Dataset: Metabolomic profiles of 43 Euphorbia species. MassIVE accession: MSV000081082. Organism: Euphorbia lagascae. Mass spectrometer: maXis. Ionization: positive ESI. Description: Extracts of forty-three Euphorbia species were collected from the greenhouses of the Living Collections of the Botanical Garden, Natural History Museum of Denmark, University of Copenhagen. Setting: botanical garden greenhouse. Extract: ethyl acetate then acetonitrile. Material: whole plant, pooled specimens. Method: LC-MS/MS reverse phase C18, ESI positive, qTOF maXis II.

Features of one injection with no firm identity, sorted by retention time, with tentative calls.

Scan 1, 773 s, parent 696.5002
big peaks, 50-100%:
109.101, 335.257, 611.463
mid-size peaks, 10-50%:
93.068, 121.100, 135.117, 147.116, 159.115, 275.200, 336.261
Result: By mass alone: 109.101 C8H13+.

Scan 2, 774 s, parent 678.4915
big peaks, 50-100%:
121.100, 333.242 [C24H31N+•], 335.252
mid-size peaks, 10-50%:
145.099 [C11H13+], 275.198 [C18H27O2+], 277.214 [C18H29O2+], 349.234 [C21H33O4+], 351.248, 529.383 [C33H53O5+], 609.437 [C38H59NO5+•]
Result: Ion formula probably C39H68NO8+.

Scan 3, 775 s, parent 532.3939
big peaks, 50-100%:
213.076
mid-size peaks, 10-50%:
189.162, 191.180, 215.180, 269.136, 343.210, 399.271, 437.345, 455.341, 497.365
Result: Unassigned.

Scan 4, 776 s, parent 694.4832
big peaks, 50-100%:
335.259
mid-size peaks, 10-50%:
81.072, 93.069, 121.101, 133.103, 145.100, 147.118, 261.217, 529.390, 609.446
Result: By mass alone: 145.100 C11H13+, 93.069 C7H9+.

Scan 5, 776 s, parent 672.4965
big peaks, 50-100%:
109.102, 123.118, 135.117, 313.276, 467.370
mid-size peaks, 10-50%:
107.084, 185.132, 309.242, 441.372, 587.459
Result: By mass alone: 107.084 C8H11+.

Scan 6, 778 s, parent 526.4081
big peaks, 50-100%:
229.143 [C12H21O4+], 337.271 [C21H37O3+], 491.372 [C30H51O5+ (H2O + NH3 lost)]
mid-size peaks, 10-50%:
492.373
small peaks, 0-10%:
109.100 [C8H13+], 155.104, 173.114, 230.145, 338.274, 466.372
Result: C30H56NO6+; most likely C30H52O6 as [M+NH4]+. No structure assigned. Likely class: Glycerolipids.

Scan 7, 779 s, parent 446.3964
big peaks, 50-100%:
233.189 [C16H25O+], 411.360 [C29H47O+ (H2O + NH3 lost)], 429.372
mid-size peaks, 10-50%:
127.112, 215.180, 245.188 [C17H25O+], 299.185, 377.321, 412.363, 430.379 [C29H50O2+•]
Result: C29H52NO2+; most likely C29H48O2 as [M+NH4]+. No structure assigned.

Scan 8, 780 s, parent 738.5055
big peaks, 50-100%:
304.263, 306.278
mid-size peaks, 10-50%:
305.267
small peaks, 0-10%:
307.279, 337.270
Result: Ion formula C41H73NO8P+; adduct and structure open.

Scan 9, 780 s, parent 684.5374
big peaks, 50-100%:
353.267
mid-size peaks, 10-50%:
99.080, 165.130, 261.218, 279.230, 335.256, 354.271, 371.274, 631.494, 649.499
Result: Losses from the precursor: H2O + NH3 to 649.499. By mass alone: 99.080 C6H11O+.

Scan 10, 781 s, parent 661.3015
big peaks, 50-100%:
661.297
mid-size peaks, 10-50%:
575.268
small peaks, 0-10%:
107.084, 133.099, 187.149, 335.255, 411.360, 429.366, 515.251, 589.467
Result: By mass alone: 107.084 C8H11+.

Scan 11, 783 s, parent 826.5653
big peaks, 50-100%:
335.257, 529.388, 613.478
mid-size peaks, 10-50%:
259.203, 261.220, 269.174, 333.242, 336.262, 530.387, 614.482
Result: Unassigned.

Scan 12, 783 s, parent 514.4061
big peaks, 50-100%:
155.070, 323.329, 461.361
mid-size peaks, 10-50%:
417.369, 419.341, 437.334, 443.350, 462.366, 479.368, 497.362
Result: Losses from the precursor: H2O + NH3 to 479.368. By mass alone: 155.070 C8H11O3+. Ranked ion formulas (unconfirmed): C29H56NO6+, score 0.26.

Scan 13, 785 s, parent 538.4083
big peaks, 50-100%:
241.142 [C13H21O4+]
mid-size peaks, 10-50%:
337.272 [C21H37O3+], 503.370 [C31H51O5+ (H2O + NH3 lost)]
small peaks, 0-10%:
121.100, 139.111 [C9H15O+], 167.108, 242.146, 263.238, 504.372
Result: Ion formula probably C31H56NO6+.

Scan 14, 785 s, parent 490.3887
big peaks, 50-100%:
205.195, 429.334 [C28H45O3+ (C2H7NO lost)], 455.350 [C30H47O3+ (H2O + NH3 lost)], 473.358 [C30H49O4+ (NH3 lost)]
mid-size peaks, 10-50%:
311.292 [C20H39O2+], 411.358 [C29H47O+ (CH5NO3 lost)], 430.337, 456.349, 474.362, 490.388 [C30H52NO4+ precursor]
Result: C30H52NO4+; most likely C30H48O4 as [M+NH4]+. No structure assigned. This scan alone may not settle the call.

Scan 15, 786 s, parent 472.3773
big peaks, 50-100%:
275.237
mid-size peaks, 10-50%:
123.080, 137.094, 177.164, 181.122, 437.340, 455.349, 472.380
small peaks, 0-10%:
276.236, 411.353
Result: Ion formula C30H50NO3+; adduct and structure open. This scan alone may not settle the call.

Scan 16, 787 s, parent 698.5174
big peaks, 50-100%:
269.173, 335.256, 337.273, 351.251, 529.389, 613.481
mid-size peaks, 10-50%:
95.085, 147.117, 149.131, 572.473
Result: By mass alone: 95.085 C7H11+.

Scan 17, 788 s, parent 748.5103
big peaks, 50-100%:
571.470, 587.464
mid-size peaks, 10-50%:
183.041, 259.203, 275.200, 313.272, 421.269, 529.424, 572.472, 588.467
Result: Not annotated.

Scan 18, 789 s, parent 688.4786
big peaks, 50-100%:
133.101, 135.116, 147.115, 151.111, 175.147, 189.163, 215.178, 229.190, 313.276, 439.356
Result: By mass alone: 151.111 C10H15O+.

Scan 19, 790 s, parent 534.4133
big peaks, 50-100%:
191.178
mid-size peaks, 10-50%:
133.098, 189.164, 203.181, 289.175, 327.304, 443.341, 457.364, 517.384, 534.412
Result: Ion formula probably C32H56NO5+.

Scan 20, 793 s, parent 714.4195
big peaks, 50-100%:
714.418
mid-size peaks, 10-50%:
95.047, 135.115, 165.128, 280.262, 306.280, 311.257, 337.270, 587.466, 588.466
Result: No annotation.

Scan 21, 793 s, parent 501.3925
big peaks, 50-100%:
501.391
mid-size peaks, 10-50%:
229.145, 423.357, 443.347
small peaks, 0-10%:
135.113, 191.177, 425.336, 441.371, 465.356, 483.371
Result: Ion formula probably C32H53O4+.

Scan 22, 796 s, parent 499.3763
big peaks, 50-100%:
499.375 [C32H51O4+ precursor]
mid-size peaks, 10-50%:
175.146 [C13H19+], 421.344 [C30H45O+ (C2H6O3 lost)], 422.346, 439.356 [C30H47O2+ (C2H4O2 lost)], 481.367
small peaks, 0-10%:
191.176, 229.141 [C12H21O4+], 465.357, 482.365
Result: Ion formula probably C32H51O4+. Possibly formed in the source.

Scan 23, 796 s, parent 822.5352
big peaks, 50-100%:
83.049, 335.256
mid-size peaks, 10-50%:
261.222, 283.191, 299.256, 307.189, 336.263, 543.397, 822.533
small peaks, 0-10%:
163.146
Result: By mass alone: 83.049 C5H7O+.

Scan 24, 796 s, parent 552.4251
big peaks, 50-100%:
257.174 [C14H25O4+], 335.255 [C21H35O3+]
mid-size peaks, 10-50%:
261.219 [C18H29O+], 336.259, 517.389
small peaks, 0-10%:
95.086, 165.125, 183.138, 258.176, 518.387
Result: Ion formula probably C32H58NO6+.

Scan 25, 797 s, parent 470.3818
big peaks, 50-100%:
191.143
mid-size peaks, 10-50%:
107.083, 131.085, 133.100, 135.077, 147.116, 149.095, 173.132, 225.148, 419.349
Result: Ranked ion formulas (unconfirmed): C27H52NO5+, score 0.78. If C27H52NO5+: fragments: 225.148 C13H21O3+, 191.143 C13H19O+, 173.132 C13H17+, 149.095 C10H13O+, 131.085 C10H11+.

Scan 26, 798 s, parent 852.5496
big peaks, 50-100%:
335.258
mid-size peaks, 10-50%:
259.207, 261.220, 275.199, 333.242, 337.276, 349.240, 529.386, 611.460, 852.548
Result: Unknown.

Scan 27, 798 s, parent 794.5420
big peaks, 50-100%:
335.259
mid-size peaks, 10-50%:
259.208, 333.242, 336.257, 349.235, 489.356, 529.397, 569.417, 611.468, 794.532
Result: Unknown.

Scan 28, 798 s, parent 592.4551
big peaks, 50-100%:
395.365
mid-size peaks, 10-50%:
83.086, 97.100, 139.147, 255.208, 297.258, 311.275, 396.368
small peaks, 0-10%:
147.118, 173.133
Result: By mass alone: 139.147 C10H19+, 97.100 C7H13+.

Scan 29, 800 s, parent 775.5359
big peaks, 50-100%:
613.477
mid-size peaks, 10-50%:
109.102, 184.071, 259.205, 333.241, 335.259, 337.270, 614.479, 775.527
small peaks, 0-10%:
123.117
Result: By mass alone: 123.117 C9H15+.

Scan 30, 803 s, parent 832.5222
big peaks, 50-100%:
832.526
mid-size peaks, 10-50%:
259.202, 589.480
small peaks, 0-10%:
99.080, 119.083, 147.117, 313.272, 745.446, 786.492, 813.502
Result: By mass alone: 99.080 C6H11O+.
